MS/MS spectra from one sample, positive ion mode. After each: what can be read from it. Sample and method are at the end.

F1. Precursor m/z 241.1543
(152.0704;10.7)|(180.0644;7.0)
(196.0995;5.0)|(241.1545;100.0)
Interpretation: Likely formula C12H20N2O3 ([M+H]+, ion C12H21N2O3+). RT 26 s.

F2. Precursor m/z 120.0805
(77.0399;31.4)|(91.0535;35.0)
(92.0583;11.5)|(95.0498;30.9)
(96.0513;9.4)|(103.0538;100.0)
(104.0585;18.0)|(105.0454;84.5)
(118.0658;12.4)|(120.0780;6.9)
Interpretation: The ion is C8H10N+. A better scan would help confirm this. RT 29 s.

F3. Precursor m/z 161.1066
(91.0566;3.5)|(115.0543;14.2) = C9H7+ (CH6N2 lost)
(116.0559;3.8)|(117.0691;18.2) = C9H9+ (CH4N2 lost)
(118.0734;6.6)|(128.0463;4.3)
(143.0725;39.4) = C10H9N+•|(144.0806;100.0) = C10H10N+ (NH3 lost)
(145.0847;10.1)|(155.0616;13.4)
Interpretation: [M+H]+ of C10H12N2, probably Tryptamine, NCCc1c[nH]c2ccccc12. Likely class: Indoles and derivatives. RT 74 s.
Structure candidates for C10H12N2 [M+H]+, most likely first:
Tryptamine, NCCc1c[nH]c2ccccc12 (83%)
not listed (17%)

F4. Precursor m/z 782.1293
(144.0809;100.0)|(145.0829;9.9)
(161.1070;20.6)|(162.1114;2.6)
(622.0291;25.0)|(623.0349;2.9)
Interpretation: Fragments with one fitting formula: 161.1070 C10H13N2+, 144.0809 C10H10N+. RT 77 s.

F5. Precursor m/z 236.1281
(77.0380;5.0) = C6H5+ (C7H13NO3 lost)|(103.0538;8.2) = C8H7+ (C5H11NO3 lost)
(105.0458;12.0)|(105.0697;100.0) = C8H9+ (C5H9NO3 lost)
(106.0734;11.9)|(132.0812;8.8) = C9H10N+ (C4H8O3 lost)
Interpretation: Ion formula probably C13H18NO3+. RT 85 s.

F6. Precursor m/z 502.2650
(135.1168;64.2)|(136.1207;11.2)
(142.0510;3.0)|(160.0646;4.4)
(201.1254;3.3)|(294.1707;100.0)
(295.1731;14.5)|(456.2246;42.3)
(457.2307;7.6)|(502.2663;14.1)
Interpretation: Neutral losses: C2H6O to 456.2246. Fragments with one fitting formula: 135.1168 C10H15+. RT 242 s.

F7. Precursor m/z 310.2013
(93.0711;3.4)|(107.0861;9.6) = C8H11+
(130.0498;2.9)|(135.1160;100.0) = C10H15+ (C7H13NO4 lost)
(136.1202;13.8)|(142.0504;3.5)
(149.0121;2.8)|(156.0776;2.7)
(208.1035;4.2)|(264.1593;16.6) = C15H22NO3+ (C2H6O lost)
Interpretation: Ion formula probably C17H28NO4+. RT 259 s.

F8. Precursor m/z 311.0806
(92.0498;14.6) = C6H6N+|(108.0443;33.6) = C6H6NO+
(154.0605;10.6) = C6H8N3O2+ (C6H7NO2S lost)|(155.0685;7.8)
(156.0112;39.8) = C6H6NO2S+ (C6H9N3O2 lost)|(156.0766;100.0) = C6H10N3O2+ (C6H5NO2S lost)
(173.0584;7.3)|(218.0223;9.5) = C6H8N3O4S+ (C6H7N lost)
(245.1031;13.1) = C12H13N4O2+ (H2O2S lost)|(311.0809;19.9) = precursor
Interpretation: [M+H]+ of C12H14N4O4S, probably Sulfadimethoxine, COc1cc(NS(=O)(=O)c2ccc(N)cc2)nc(OC)n1. Likely class: Benzene and substituted derivatives. RT 261 s.
Structure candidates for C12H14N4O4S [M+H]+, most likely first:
Sulfadimethoxine, COc1cc(NS(=O)(=O)c2ccc(N)cc2)nc(OC)n1 (79%)
sulphamoprine, COc1cc(OC)nc(NS(=O)(=O)c2ccc(N)cc2)n1 (9%)
Sulfadoxine, COc1ncnc(NS(=O)(=O)c2ccc(N)cc2)c1OC (5%)
not listed (7%)

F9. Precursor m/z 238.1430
(109.0656;6.7) = C7H9O+ (C6H11NO2 lost)|(119.0853;4.5) = C9H11+ (C4H9NO3 lost)
(136.1114;31.8) = C9H14N+ (C4H6O3 lost)|(137.0965;5.1) = C9H13O+ (C4H7NO2 lost)
(148.0753;20.7) = C9H10NO+ (C4H10O2 lost)|(149.0817;4.8)
(150.1263;5.1)|(178.1225;100.0) = C11H16NO+ (C2H4O2 lost)
(179.1246;12.5)|(238.1447;12.1) = precursor
Interpretation: Likely formula C13H19NO3 ([M+H]+, ion C13H20NO3+). RT 324 s.

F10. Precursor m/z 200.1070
(106.0657;8.3) = C7H8N+ (C6H6O lost)|(107.0709;9.7)
(108.0443;22.6) = C6H6NO+ (C7H8 lost)|(109.0523;100.0) = C6H7NO+•
(110.0536;5.0)|(167.0758;3.8)
(184.0803;2.8)|(185.0814;5.4)
(198.0928;3.6)|(200.1062;28.9) = precursor
Interpretation: [M+H]+ of C13H13NO; a weak lead is 3-(4-methylanilino)phenol, Cc1ccc(Nc2cccc(O)c2)cc1 or something close to it. Likely class: Benzene and substituted derivatives. RT 335 s.

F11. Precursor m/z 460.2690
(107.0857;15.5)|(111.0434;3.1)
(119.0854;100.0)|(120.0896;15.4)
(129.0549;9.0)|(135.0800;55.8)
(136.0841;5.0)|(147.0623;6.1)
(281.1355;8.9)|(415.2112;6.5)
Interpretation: Fragments with one fitting formula: 129.0549 C6H9O3+, 119.0854 C9H11+, 107.0857 C8H11+. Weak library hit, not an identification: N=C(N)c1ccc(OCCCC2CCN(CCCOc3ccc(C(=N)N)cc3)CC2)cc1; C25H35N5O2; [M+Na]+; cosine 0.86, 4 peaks. RT 377 s.

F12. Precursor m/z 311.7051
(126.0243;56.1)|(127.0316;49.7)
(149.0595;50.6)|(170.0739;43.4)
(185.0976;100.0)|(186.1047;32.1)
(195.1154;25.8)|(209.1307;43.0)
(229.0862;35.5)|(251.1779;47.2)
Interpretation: No annotation. RT 391 s.

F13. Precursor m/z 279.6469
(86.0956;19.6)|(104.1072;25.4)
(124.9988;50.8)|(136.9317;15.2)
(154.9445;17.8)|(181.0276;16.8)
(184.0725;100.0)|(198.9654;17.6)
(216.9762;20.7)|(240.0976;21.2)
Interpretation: Unknown. RT 402 s.

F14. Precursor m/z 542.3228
(104.1077;6.6) = C5H14NO+|(146.9812;100.0) = C2H5NaO4P+
(164.9912;7.3) = C2H7NaO5P+|(240.1010;7.8)
(337.2730;83.6)|(338.2776;28.7)
(359.2570;9.1)|(483.2497;79.0) = C23H41NaO7P+ (C3H9N lost)
(484.2561;19.8)|(542.3195;27.5) = precursor
Interpretation: Likely formula C26H50NO7P ([M+Na]+, ion C26H50NNaO7P+). Likely class: Glycerophospholipids. RT 403 s.

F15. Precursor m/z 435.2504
(95.0864;11.1) = C7H11+|(98.9847;11.3) = H4O4P+
(109.0997;11.8)|(137.1312;7.6)
(155.0109;15.1) = C3H8O5P+|(173.0207;13.0) = C3H10O6P+
(174.0766;8.1)|(263.2339;7.8)
(337.2737;100.0) = C21H37O3+ (H3PO4 lost)|(338.2757;33.4)
Interpretation: Tentatively the lipid LPA 18:2 (C21H39O7P, [M+H]+). A better scan would help confirm this. RT 422 s.

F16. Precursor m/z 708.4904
(89.0598;29.8) = C4H9O2+|(133.0851;95.6) = C6H13O3+
(165.0905;21.7) = C10H13O2+|(177.1124;46.0) = C8H17O4+
(233.1901;75.0) = C16H25O+|(277.2150;100.0) = C18H29O2+
(278.2206;21.7)|(691.4601;41.2) = C36H67O12+ (NH3 lost)
(692.4662;22.8)|(708.4893;71.8) = precursor
Interpretation: Likely formula C36H66O12 ([M+NH4]+, ion C36H70NO12+). RT 432 s.
Structure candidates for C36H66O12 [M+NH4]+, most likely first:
Octoxynol-11, CC(C)(C)CC(C)(C)c1ccc(OCCOCCOCCOCCOCCOCCOCCOCCOCCOCCOCCO)cc1 (44%)
CCCCCCCCc1ccc(OCCOCCOCCOCCOCCOCCOCCOCCOCCOCCOCCO)cc1 (20%)
not listed (36%)

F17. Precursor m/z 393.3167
(157.1014;54.4) = C12H13+|(195.1143;30.2)
(209.1328;38.8) = C16H17+ (C12H24O lost)|(235.1481;55.5) = C18H19+ (C10H22O lost)
(236.1552;24.7) = C18H20+•|(249.1633;100.0) = C19H21+ (C9H20O lost)
(250.1706;74.0) = C19H22+•|(251.1763;54.5)
(375.3047;87.9) = C28H39+ (H2O lost)|(376.3074;23.6)
Interpretation: Ion formula probably C28H41O+. RT 457 s.

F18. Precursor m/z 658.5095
(89.0609;34.5)|(133.0861;100.0) = C6H13O3+
(134.0869;7.9)|(177.1083;37.8)
(459.2809;43.2) = C20H43O11+ (C13H29N lost)|(460.2873;14.1)
(561.4886;26.9)|(562.4861;9.5)
Interpretation: Likely formula C33H68O11 ([M+NH4]+, ion C33H72NO11+). Likely class: Organooxygen compounds. A better scan would help confirm this. RT 484 s.
Structure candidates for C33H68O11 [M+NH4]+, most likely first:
CCCCCCCCCCCC(C)OCCOCCOCCOCCOCCOCCOCCOCCOCCOCCO (13%)
C13-Alcohol-10-ethoxylate, CCCCCCCCCCCCCOCCOCCOCCOCCOCCOCCOCCOCCOCCOCCO (8%)
not listed (79%)

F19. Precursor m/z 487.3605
(91.0534;2.6) = C7H7+|(133.1013;10.8) = C10H13+
(149.0921;3.2)|(337.2057;2.3)
(487.3606;100.0) = precursor
Interpretation: Likely formula C25H52O7 ([M+Na]+, ion C25H52NaO7+). Another ion of the same compound would help confirm this. RT 489 s.

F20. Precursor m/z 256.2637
(88.0763;8.4) = C4H10NO+ (C12H24 lost)|(100.0739;2.1)
(102.0911;10.4) = C5H12NO+ (C11H22 lost)|(116.1056;4.3)
(130.1239;2.0)|(172.1678;2.0)
(256.2626;100.0) = precursor
Interpretation: Likely formula C16H33NO ([M+H]+, ion C16H34NO+). A better scan would help confirm this. RT 499 s.
Structure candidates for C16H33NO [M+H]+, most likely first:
amylamine-C11:0, CCCCCCCCCCC(=O)NCCCCC (15%)
Palmitamide, CCCCCCCCCCCCCCCC(N)=O (7%)
not listed (78%)

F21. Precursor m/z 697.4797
(135.1171;13.6) = C10H15+|(261.2188;19.1)
(317.2473;12.2) = C21H33O2+|(339.2912;15.1) = C21H39O3+
(571.4760;42.7)|(572.4684;16.0)
(596.4726;14.4)|(597.4842;30.3) = C39H65O4+ (H5O4P lost)
(599.5046;100.0) = C39H67O4+ (H3PO4 lost)|(600.5058;41.3)
Interpretation: Likely formula C39H69O8P ([M+H]+, ion C39H70O8P+). RT 503 s.

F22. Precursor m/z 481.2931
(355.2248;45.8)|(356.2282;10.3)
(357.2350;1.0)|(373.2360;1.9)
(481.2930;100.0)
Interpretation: Likely formula C28H42O5 ([M+Na]+, ion C28H42NaO5+). RT 507 s.
Structure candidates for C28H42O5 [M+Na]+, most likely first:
Chaxine B, CC(C)C(C)C=CC(C)C1CCC2C(=CC(=O)OC3(C)CCC(O)CC3=O)C(=O)CCC21C (30%)
CC(C)C(C)C=CC(C)C1CCC2C(=CC(=O)OC3CCC(C)(O)C(=O)C3)C(=O)CCC21C (3%)
not listed (67%)

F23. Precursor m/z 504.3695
(125.1338;5.7)|(149.1325;32.3) = C11H17+
(163.1470;7.0) = C12H19+|(191.1050;11.5)
(219.2096;15.6) = C16H27+|(231.1371;5.4) = C15H19O2+
(245.1534;10.6) = C16H21O2+|(315.2320;100.0) = C21H31O2+ (C9H19NO3 lost)
(316.2346;20.7)|(501.3825;5.8)
Interpretation: Likely formula C30H46O5 ([M+NH4]+, ion C30H50NO5+). RT 508 s.

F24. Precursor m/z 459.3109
(107.0856;13.3) = C8H11+|(135.1162;15.1) = C10H15+
(147.1156;15.8)|(149.1323;85.4) = C11H17+
(163.1477;13.3) = C12H19+|(191.1050;25.0)
(219.2097;31.9) = C16H27+|(245.1537;21.7) = C16H21O2+
(315.2307;100.0) = C21H31O2+ (C7H12O3 lost)|(316.2342;22.3)
Interpretation: Likely formula C28H42O5 ([M+H]+, ion C28H43O5+). RT 509 s.
Structure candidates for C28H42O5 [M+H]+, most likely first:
Chaxine B, CC(C)C(C)C=CC(C)C1CCC2C(=CC(=O)OC3(C)CCC(O)CC3=O)C(=O)CCC21C (19%)
not listed (81%)

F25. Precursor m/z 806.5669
(146.9814;100.0) = C2H5NaO4P+|(451.3180;11.8)
(601.5206;33.1) = C39H69O4+|(602.5228;13.3)
(623.5023;63.3)|(624.5046;26.2)
(747.4943;61.3) = C41H73NaO8P+ (C3H9N lost)|(748.4976;28.4)
(749.5042;11.0) = C41H75NaO8P+ (C3H7N lost)|(806.5677;95.6) = precursor
Interpretation: Ion formula probably C44H82NNaO8P+. RT 516 s.

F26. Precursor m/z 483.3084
(355.2273;11.8) = C23H31O3+ (C5H13NaO2 lost)|(356.2286;2.5)
(357.2408;34.4)|(358.2429;11.1)
(375.2538;1.8) = C23H35O4+ (C5H9NaO lost)|(480.5211;4.1)
(481.1980;1.2)|(481.2914;10.1)
(481.5518;2.9)|(483.3082;100.0) = precursor
Interpretation: Ion formula probably C28H44NaO5+. RT 517 s.
Structure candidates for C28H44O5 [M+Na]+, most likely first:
Chaxine D, CC(C)C(C)CCC(C)C1CCC2C(=CC(=O)OC3(C)CCC(O)CC3=O)C(=O)CCC21C (23%)
not listed (77%)

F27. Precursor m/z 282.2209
(134.0955;59.1) = C9H12N+ (C11H16 lost)|(135.1001;3.9)
(169.0875;1.5)|(210.1266;8.8) = C15H16N+ (C5H12 lost)
(211.1350;12.1) = C15H17N+•|(282.2212;100.0) = precursor
Interpretation: Tentatively N-phenyl-4-(2,4,4-trimethylpentan-2-yl)aniline, CC(C)(C)CC(C)(C)c1ccc(Nc2ccccc2)cc1 (C20H27N, [M+H]+). Likely class: Benzene and substituted derivatives. RT 529 s.
Structure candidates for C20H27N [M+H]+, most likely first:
N-phenyl-4-(2,4,4-trimethylpentan-2-yl)aniline, CC(C)(C)CC(C)(C)c1ccc(Nc2ccccc2)cc1 (58%)
DBDPA, CC(C)(C)c1ccc(Nc2ccc(C(C)(C)C)cc2)cc1 (10%)
4-(2-methylheptan-2-yl)-N-phenylaniline, CCCCCC(C)(C)c1ccc(Nc2ccccc2)cc1 (6%)
not listed (26%)

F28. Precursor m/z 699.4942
(135.1148;9.3)|(183.0403;10.0)
(337.2751;9.7) = C21H37O3+|(559.4708;15.5) = C36H63O4+ (C3H9O4P lost)
(571.4673;12.7)|(573.4893;100.0) = C37H65O4+ (C2H7O4P lost)
(574.4913;46.4)|(575.5020;18.1) = C37H67O4+ (C2H5O4P lost)
(599.5047;44.0) = C39H67O4+ (H5O4P lost)|(600.5054;23.4)
Interpretation: Likely formula C39H71O8P ([M+H]+, ion C39H72O8P+). Likely class: Glycerophospholipids. RT 530 s.
Structure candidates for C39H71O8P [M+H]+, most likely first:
CCCCCC=CCC=CCCCCCCCC(=O)OC(COC(=O)CCCCCCCC=CCCCCCC)COP(=O)(O)OCC (30%)
CCC=CCC=CCC=CCCCCCCCCCC(=O)OC(COC(=O)CCCCCCCCCCCCC)COP(=O)(O)OCC (4%)
CCCC=CCC=CCCCCCCCC(=O)OC(COC(=O)CCCCCCCC=CCCCCCCCC)COP(=O)(O)OCC (3%)
not listed (63%)

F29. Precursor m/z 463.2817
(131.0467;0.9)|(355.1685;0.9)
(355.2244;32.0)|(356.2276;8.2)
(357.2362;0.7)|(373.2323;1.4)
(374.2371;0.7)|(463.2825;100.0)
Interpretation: Likely formula C28H40O4 ([M+Na]+, ion C28H40NaO4+). RT 539 s.
Structure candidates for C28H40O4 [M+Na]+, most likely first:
Jiangxienone, CC(C)C(C)C=CC(C)C1CCC2C(=CC(=O)OC3(C)CCC=CC3=O)C(=O)CCC21C (48%)
not listed (52%)

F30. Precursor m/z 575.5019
(81.0702;14.6) = C6H9+|(95.0849;20.5) = C7H11+
(109.0996;21.3)|(121.1018;13.7) = C9H13+
(123.1172;20.8) = C9H15+|(133.1026;15.0)
(239.2372;13.4) = C16H31O+|(263.2365;20.0) = C18H31O+
(573.4864;67.0)|(575.5018;100.0) = precursor
Interpretation: Ion formula probably C37H67O4+. RT 539 s.

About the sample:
Organism: Grifola frondosa
Acquired on: maXis
Setting: solid material, frozen
Food category: food_source_fungi
Extract: ethanol-water (19:1)
Method: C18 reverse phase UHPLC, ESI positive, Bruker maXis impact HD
Material: Mushrooms_raw
Study: GFOP - Food - Beverage - Data set 1
Accession: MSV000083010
